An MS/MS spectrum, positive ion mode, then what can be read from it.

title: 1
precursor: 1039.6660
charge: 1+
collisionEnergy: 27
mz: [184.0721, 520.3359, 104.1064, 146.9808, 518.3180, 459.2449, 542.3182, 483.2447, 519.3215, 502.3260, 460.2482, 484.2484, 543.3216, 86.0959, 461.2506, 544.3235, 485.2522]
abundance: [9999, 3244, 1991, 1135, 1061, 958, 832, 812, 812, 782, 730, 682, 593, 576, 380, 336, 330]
label: ["C5H15NO4P+", null, "C5H14NO+", null, null, null, null, null, null, null, null, null, null, "C5H12N+", null, null, null]
Assignment: Tentative composition C52H101N2O14P2+. This scan alone may not settle the call. Retention time: 174 s.

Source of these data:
Species: Helicoverpa armigera
MS platform: Thermo Fusion Tribrid Orbitrap
Material: whole larvae
Method: positive mode
Time: late response (48 h)
Medium: artificial diet
Treatment: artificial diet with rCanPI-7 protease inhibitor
Run details: sample source: Late
Study: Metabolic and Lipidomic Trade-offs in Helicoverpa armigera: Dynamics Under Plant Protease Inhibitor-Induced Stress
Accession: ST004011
